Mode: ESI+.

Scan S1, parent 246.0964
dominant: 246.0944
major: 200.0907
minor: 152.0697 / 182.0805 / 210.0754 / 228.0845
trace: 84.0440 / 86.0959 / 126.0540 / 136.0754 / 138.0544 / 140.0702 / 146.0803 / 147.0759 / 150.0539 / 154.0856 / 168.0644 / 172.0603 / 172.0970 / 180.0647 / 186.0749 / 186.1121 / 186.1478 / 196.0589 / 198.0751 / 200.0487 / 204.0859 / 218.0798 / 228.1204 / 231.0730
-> Tentatively Mycosporine glycine, COC1=C(NCC(=O)O)CC(O)(CO)CC1=O (C10H15NO6, [M+H]+). Likely class: Carboxylic acids and derivatives. tR 50 s.
Structure candidates for C10H15NO6 [M+H]+, most likely first: Mycosporine glycine, COC1=C(NCC(=O)O)CC(O)(CO)CC1=O: 0.50; other: 0.50
Peaks: m/z 84.0440 C4H6NO+; m/z 86.0959 C5H12N+; m/z 126.0540 C6H8NO2+; m/z 136.0754 C8H10NO+; m/z 138.0544 C7H8NO2+; m/z 140.0702 C7H10NO2+; m/z 146.0803 C6H12NO3+; m/z 150.0539 C8H8NO2+; m/z 152.0697 C8H10NO2+; m/z 154.0856 C8H12NO2+; m/z 168.0644 C8H10NO3+; m/z 172.0603 C7H10NO4+; m/z 180.0647 C9H10NO3+; m/z 182.0805 C9H12NO3+; m/z 186.0749 C8H12NO4+; m/z 196.0589 C9H10NO4+; m/z 198.0751 C9H12NO4+; m/z 200.0907 C9H14NO4+; m/z 204.0859 C8H14NO5+; m/z 210.0754 C10H12NO4+; m/z 228.0845 C10H14NO5+; m/z 246.0944 C10H16NO6+ precursor

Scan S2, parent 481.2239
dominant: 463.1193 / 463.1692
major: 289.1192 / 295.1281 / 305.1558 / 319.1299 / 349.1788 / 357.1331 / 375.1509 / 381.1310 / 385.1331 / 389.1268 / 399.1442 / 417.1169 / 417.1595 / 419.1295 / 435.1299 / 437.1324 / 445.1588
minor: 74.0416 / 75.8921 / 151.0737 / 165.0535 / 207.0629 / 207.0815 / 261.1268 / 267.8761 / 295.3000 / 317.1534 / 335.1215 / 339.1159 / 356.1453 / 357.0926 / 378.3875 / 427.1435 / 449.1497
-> Best ion formula, uncertain: C19H38NaO12+. This ion alone may not settle the call. tR 187 s.

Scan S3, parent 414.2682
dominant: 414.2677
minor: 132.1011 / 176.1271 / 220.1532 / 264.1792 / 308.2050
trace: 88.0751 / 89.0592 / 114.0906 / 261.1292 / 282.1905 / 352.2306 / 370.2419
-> C18H40NO9+; most likely C18H39NO9 as [M+H]+. No structure assigned. tR 39 s.
Structure candidates for C18H39NO9 [M+H]+, most likely first: OCCOCCOCCNCCOCCOCCOCCOCCOCCO: 0.19; OCCOCCOCCN(CCOCCOCCO)CCOCCOCCO: 0.11; OCCOCCOCCOCCOCCN(CCOCCO)CCOCCO (in silico): 0.03; other: 0.67
Peaks: m/z 88.0751 C4H10NO+; m/z 89.0592 C4H9O2+; m/z 114.0906 C6H12NO+; m/z 132.1011 C6H14NO2+; m/z 176.1271 C8H18NO3+; m/z 220.1532 C10H22NO4+; m/z 264.1792 C12H26NO5+; m/z 282.1905 C12H28NO6+; m/z 308.2050 C14H30NO6+; m/z 352.2306 C16H34NO7+; m/z 370.2419 C16H36NO8+; m/z 414.2677 C18H40NO9+ precursor

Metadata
Source given for the study: environmental samples
Mass spectrometer: LTQ Orbitrap Elite
Material: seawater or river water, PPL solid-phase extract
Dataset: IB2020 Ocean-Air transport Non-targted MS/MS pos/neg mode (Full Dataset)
